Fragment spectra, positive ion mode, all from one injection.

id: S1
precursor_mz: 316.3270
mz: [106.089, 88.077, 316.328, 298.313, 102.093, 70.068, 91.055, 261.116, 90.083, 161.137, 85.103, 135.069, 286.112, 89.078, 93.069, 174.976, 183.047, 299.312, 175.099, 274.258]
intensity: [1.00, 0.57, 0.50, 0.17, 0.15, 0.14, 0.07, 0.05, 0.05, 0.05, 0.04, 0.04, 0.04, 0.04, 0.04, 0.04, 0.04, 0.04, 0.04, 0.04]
Low-mass fragments fit 91.055 C7H7+, 88.077 C4H10NO+. RT 15.7 min.

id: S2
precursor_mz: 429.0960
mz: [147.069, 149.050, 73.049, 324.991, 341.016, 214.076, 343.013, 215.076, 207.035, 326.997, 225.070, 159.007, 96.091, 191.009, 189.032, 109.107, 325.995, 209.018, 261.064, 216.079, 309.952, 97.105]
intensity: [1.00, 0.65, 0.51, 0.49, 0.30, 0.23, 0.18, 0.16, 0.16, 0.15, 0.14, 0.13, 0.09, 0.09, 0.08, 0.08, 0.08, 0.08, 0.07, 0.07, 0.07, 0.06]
No annotation. RT 16.0 min.

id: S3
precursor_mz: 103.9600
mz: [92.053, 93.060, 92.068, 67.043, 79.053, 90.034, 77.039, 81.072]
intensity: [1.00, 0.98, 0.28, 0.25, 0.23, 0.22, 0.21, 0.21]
Unassigned. RT 16.2 min.

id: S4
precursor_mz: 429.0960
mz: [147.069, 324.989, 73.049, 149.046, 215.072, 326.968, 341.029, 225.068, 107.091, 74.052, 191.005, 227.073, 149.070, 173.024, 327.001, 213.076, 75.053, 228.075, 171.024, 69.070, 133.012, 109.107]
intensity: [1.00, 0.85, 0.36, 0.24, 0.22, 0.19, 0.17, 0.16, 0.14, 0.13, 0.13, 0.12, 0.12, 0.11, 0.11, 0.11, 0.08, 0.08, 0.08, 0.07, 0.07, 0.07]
Low-mass fragments fit 69.070 C5H9+. RT 16.2 min.

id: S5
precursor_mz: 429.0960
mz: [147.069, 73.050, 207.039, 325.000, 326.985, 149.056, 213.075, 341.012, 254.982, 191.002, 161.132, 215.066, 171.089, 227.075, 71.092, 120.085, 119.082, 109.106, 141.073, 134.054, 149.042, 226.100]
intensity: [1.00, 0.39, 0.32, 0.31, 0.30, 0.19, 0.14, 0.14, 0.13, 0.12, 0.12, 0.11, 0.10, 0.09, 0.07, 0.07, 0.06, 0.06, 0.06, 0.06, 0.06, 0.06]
Low-mass fragments fit 119.082 C4H11N2O2+. RT 16.2 min.

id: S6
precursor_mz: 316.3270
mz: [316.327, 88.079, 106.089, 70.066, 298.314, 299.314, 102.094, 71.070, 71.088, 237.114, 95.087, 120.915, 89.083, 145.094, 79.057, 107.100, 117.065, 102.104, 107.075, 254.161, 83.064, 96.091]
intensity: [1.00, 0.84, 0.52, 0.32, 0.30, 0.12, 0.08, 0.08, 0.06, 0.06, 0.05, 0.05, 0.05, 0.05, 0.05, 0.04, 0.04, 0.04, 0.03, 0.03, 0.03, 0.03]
Low-mass fragments fit 95.087 C7H11+, 70.066 C4H8N+. Possible markers: 70.066 (proline immonium). RT 16.5 min.

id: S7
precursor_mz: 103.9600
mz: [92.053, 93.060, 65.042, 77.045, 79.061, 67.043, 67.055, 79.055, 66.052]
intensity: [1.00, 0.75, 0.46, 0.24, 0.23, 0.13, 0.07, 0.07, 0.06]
No annotation. RT 16.7 min.

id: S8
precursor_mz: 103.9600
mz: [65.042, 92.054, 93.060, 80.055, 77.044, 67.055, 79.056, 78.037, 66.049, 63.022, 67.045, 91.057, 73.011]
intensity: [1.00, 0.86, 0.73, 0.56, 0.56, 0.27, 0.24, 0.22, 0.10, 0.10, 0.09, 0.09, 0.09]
Not annotated. RT 16.7 min.

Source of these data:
Acquired on: Xevo G2 Q-Tof
Study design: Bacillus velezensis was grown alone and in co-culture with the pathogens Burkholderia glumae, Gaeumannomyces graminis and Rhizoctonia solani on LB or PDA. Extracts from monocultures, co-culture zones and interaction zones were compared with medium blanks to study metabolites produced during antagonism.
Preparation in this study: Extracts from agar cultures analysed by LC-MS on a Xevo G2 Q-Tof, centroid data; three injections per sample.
Run type: medium control
Medium: PDA
Dataset: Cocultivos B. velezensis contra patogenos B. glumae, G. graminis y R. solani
